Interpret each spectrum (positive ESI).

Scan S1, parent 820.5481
86.0969  0.20 <C5H12N+>
124.9997  0.12 <C2H6O4P+>
184.0732  1.00 <C5H15NO4P+>
273.1204  0.02
327.6705  0.02
490.0445  0.02
637.4808  0.05 <C34H70O8P+>
820.5523  0.18 <C46H79NO9P+ precursor>
Best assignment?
Likely the lipid PC 38:7;O (C46H78NO9P, [M+H]+). It comes off at 424 s.

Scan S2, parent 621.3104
53.9593  0.05
57.0707  0.32 <C4H9+>
65.0679  0.07
71.9453  0.06
143.0855  0.09 <C11H11+>
147.1161  0.09
159.0805  0.08 <C11H11O+>
206.9151  0.43
215.1426  0.08
223.0514  1.00
241.0634  0.15 <C11H14O4P+>
246.1612  0.06
271.2057  0.34 <C19H27O+>
279.1139  0.40 <C8H25O6P2+>
281.8479  0.07
297.1291  0.07 <C22H17O+>
335.1770  0.28
380.9912  0.06
435.1133  0.07 <C21H25O6P2+>
453.1227  0.15 <C21H27O7P2+>
509.1868  0.49 <C25H35O7P2+>
565.2523  0.45
621.3130  0.64 <C33H51O7P2+ precursor>
Annotation?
Likely formula C33H50O7P2 ([M+H]+, ion C33H51O7P2+). It comes off at 434 s.
Ranked candidates for C33H50O7P2 [M+H]+: CC(C)(C)c1ccc(OP2OCC3(CO2)COP(=O)(Oc2ccc(C(C)(C)C)cc2C(C)(C)C)OC3)c(C(C)(C)C)c1 30%; CC(C)(C)c1ccc(OP2(=O)OCC3(CO2)COP(=O)(c2ccc(C(C)(C)C)cc2C(C)(C)C)OC3)c(C(C)(C)C)c1 (in silico) 3%; not listed 67%

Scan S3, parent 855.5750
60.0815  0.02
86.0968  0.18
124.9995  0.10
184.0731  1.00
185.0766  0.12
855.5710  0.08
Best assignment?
Likely the lipid PC 42:10 (C50H80NO8P, [M+H]+). What was isolated is the M+1 isotope of that ion. It comes off at 444 s.

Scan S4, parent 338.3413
55.0547  0.06 <C4H7+>
57.0708  0.06 <C4H9+>
69.0706  0.21 <C5H9+>
71.0863  0.09 <C5H11+>
81.0706  0.10 <C6H9+>
83.0862  0.19 <C6H11+>
95.0859  0.07 <C7H11+>
97.1014  0.10 <C7H13+>
100.0758  0.06 <C5H10NO+>
111.1172  0.07 <C8H15+>
121.1017  0.06 <C9H13+>
161.8030  0.04
194.0663  0.06
208.2547  0.21
303.3039  0.06
321.3157  0.12 <C22H41O+ (loss of NH3)>
338.3415  1.00 <C22H44NO+ precursor>
Annotation?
Composition C22H44NO+; not identified further. It comes off at 448 s.

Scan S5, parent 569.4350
67.0548  0.08 <C5H7+>
67.9363  0.05
95.0861  0.07 <C7H11+>
109.1014  1.00 <C8H13+>
112.0680  0.05
119.0856  0.08 <C9H11+>
127.1118  0.11 <C8H15O+>
137.1321  0.06 <C10H17+>
165.1289  0.07
543.2125  0.06
569.4409  0.11 <C40H57O2+ precursor>
What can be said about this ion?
Tentative composition C40H57O2+. It comes off at 450 s.

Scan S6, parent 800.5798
60.0814  0.03
86.0969  0.21 <C5H12N+>
124.9998  0.11 <C2H6O4P+>
146.9814  0.02
184.0732  1.00 <C5H15NO4P+>
800.5810  0.13 <C44H83NO9P+ precursor>
Which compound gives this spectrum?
Tentative composition C44H83NO9P+. Class: Glycerophospholipids. It comes off at 452 s.

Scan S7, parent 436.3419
66.9586  0.05
71.0861  0.11 <C5H11+>
89.0602  0.06
149.0231  1.00 <C8H5O3+>
165.0060  0.07
167.0345  0.07 <C8H7O4+>
207.0389  0.48
212.8376  0.06
282.8120  0.06
286.6911  0.06
391.3350  0.06
Identity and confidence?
Likely formula C26H42O4 ([M+NH4]+, ion C26H46NO4+). Class: Benzene and substituted derivatives. It comes off at 455 s.
Ranked candidates for C26H42O4 [M+NH4]+: Dinonyl phthalate, CCCCCCCCCOC(=O)c1ccccc1C(=O)OCCCCCCCCC 11%; Octyl decyl phthalate, CCCCCCCCCCOC(=O)c1ccccc1C(=O)OCCCCCCCC 5%; 1-O-heptyl 2-O-undecyl benzene-1,2-dicarboxylate, CCCCCCCCCCCOC(=O)c1ccccc1C(=O)OCCCCCCC 4%; bis(2-ethylheptyl) benzene-1,2-dicarboxylate, CCCCCC(CC)COC(=O)c1ccccc1C(=O)OCC(CC)CCCCC 3%; not listed 77%

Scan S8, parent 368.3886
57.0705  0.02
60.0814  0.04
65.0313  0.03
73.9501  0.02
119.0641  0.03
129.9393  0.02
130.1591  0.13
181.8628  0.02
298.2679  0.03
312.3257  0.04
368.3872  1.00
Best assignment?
Tentative formulas, best first: C24H50NO+, score 0.74. Top candidate: [M+H]+ of C24H49NO. Assuming C24H50NO+: fragments: 312.3257 C20H42NO+, 130.1591 C8H20N+, 60.0814 C3H10N+, 57.0705 C4H9+. It comes off at 455 s.

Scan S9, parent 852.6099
60.0815  0.03
71.0735  0.02
86.0969  0.21 <C5H12N+>
125.0000  0.08 <C2H6O4P+>
146.9819  0.05
184.0732  1.00 <C5H15NO4P+>
834.6000  0.10 <C48H85NO8P+ (loss of H2O)>
Identity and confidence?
Likely the lipid PC 40:5;O (C48H86NO9P, [M+H]+). It comes off at 473 s.

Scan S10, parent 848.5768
71.0734  0.04
79.0549  0.02
86.0969  0.63 <C5H12N+>
93.0701  0.02
131.0851  0.03
146.9816  0.37 <C2H5NaO4P+>
184.0733  0.23
185.0775  0.02
341.3028  0.03
665.3918  0.04
665.5114  1.00
789.5049  0.31 <C43H75NaO9P+ (loss of C3H9N)>
848.5759  0.80 <C46H84NNaO9P+ precursor>
Which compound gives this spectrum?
Likely the lipid PC 38:4;O (C46H84NO9P, [M+Na]+). It comes off at 474 s.

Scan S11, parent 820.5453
60.0816  0.04 <C3H10N+>
86.0969  0.50 <C5H12N+>
89.0596  0.04
125.0004  0.09
140.0680  0.08 <C5H11NNaO2+>
146.9823  0.33 <C2H5NaO4P+>
184.0730  1.00
242.0575  0.04
489.2386  0.07 <C25H39NaO6P+>
637.4840  0.30
754.6651  0.04
761.4789  0.06
820.5496  0.60 <C44H80NNaO9P+ precursor>
Annotation?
Tentative composition C44H80NNaO9P+. It comes off at 487 s.

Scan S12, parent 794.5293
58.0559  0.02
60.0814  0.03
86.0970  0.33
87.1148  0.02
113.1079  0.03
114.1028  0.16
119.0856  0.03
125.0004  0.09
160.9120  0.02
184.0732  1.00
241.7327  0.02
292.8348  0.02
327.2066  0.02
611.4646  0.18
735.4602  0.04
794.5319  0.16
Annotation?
Fragments with one fitting formula: 114.1028 C5H12N3+, 86.0970 C5H12N+. It comes off at 489 s.

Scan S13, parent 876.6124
71.0015  0.05
86.0970  0.38 <C5H12N+>
125.0002  0.10 <C2H6O4P+>
145.0344  0.06
146.9825  0.09
184.0732  1.00 <C5H15NO4P+>
264.1401  0.05 <C18H18NO+>
693.5404  0.06 <C45H74O3P+>
723.5375  0.08
858.5967  0.08
876.6052  0.22 <C50H87NO9P+ precursor>
What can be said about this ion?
Likely the lipid PC 42:7;O (C50H86NO9P, [M+H]+). It comes off at 496 s.

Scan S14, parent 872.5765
67.0549  0.03
71.0735  0.09
79.0551  0.03
81.0703  0.03
86.0970  0.70 <C5H12N+>
91.0543  0.03
117.0705  0.03
146.9820  0.37 <C2H5NaO4P+>
165.0826  0.02
184.0735  0.16
226.9473  0.03
228.0117  0.02
266.7119  0.02
365.2115  0.03
529.2345  0.03
689.5103  1.00
695.1461  0.02
813.5059  0.45 <C45H75NaO9P+ (loss of C3H9N)>
872.5767  0.96 <C48H84NNaO9P+ precursor>
Best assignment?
Tentatively the lipid PC 40:6;O (C48H84NO9P, [M+Na]+). It comes off at 500 s.

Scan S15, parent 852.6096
86.0970  0.18 <C5H12N+>
124.9999  0.09 <C2H6O4P+>
184.0733  1.00 <C5H15NO4P+>
834.6039  0.12 <C48H85NO8P+ (loss of H2O)>
Identity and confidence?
Likely the lipid PC 40:5;O (C48H86NO9P, [M+H]+). It comes off at 511 s.

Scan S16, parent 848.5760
67.0549  0.05 <C5H7+>
71.0736  0.06
71.0862  0.03
79.0549  0.03
81.0704  0.04
86.0969  0.53 <C5H12N+>
91.0546  0.03
95.0859  0.07 <C7H11+>
105.0701  0.03
146.9817  0.38 <C2H5NaO4P+>
184.0737  0.08
341.3055  0.09 <C21H41O3+>
665.5107  1.00
789.5050  0.24 <C43H75NaO9P+ (loss of C3H9N)>
848.5768  0.81 <C46H84NNaO9P+ precursor>
Annotation?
Tentative composition C46H84NNaO9P+. Class: Glycerophospholipids. It comes off at 521 s.

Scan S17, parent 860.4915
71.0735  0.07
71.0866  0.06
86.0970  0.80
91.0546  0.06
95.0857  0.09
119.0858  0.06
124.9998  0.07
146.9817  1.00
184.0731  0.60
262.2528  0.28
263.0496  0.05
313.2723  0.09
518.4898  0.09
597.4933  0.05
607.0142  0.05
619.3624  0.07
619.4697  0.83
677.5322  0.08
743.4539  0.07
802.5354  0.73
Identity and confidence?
Fragments with one fitting formula: 119.0858 C9H11+, 95.0857 C7H11+, 91.0546 C7H7+, 86.0970 C5H12N+. It comes off at 530 s.

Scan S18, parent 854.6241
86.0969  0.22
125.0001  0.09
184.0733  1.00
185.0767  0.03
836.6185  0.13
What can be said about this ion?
Mass differences fit H2O to 836.6185. Fragments with one fitting formula: 86.0969 C5H12N+. It comes off at 531 s.

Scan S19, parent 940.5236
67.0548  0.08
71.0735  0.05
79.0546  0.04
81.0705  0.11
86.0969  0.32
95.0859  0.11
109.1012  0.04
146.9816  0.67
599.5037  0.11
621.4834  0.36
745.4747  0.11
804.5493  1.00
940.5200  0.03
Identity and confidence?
Fragments with one fitting formula: 95.0859 C7H11+, 86.0969 C5H12N+, 81.0705 C6H9+, 67.0548 C5H7+. It comes off at 539 s.

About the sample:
Sample origin: Homo sapiens
Acquired on: Q-Exactive HF
Study design: Metabolomic and lipidomic profiling of samples from people taking part in intensive mindfulness training retreats. Samples were collected before and after the training to look for molecular changes linked to mindfulness.
Sample metadata: time: after training; treatment: after mindfulness training
Dataset: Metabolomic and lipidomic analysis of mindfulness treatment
